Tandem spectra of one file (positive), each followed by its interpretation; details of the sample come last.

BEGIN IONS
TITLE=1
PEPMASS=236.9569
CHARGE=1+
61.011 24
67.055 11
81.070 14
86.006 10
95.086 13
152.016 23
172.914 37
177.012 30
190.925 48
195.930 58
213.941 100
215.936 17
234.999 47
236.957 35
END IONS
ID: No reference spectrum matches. No confident formula. Eluted at 347 s.

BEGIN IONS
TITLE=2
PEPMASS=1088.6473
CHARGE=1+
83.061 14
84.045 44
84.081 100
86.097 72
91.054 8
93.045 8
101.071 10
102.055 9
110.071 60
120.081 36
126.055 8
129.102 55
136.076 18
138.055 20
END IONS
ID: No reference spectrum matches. No confident formula. Low-mass fragments fit 126.055 C6H8NO2+, 120.081 C8H10N+, 110.071 C5H8N3+, 102.055 C4H8NO2+, 101.071 C4H9N2O+, 93.045 C5H5N2+, 91.054 C7H7+, 86.097 C5H12N+, 84.081 C5H10N+, 84.045 C4H6NO+, 83.061 C4H7N2+. Often a marker: 120.081 (phenylalanine immonium), 110.071 (histidine immonium), 84.081 (lysine or pipecolate immonium); isomers are possible. Eluted at 359 s.

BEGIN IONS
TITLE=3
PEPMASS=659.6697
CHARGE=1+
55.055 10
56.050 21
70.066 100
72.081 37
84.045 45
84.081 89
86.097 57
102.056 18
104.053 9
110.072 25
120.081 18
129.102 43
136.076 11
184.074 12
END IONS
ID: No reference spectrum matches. No confident formula. Low-mass fragments fit 136.076 C8H10NO+, 120.081 C8H10N+, 110.072 C5H8N3+, 102.056 C4H8NO2+, 86.097 C5H12N+, 84.081 C5H10N+, 84.045 C4H6NO+, 72.081 C4H10N+, 70.066 C4H8N+, 56.050 C3H6N+, 55.055 C4H7+. Often a marker: 120.081 (phenylalanine immonium), 110.072 (histidine immonium), 84.081 (lysine or pipecolate immonium); isomers are possible. Eluted at 361 s.

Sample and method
Species: Mus musculus
Mass spectrometer: Q Exactive
Material: heart slices
Extract: methanol-water (1:1)
Treatment: carnitine
Method: C8 column, positive mode, Q Exactive
Latitude and longitude as deposited: 35.19 N, 97.44 W
Study: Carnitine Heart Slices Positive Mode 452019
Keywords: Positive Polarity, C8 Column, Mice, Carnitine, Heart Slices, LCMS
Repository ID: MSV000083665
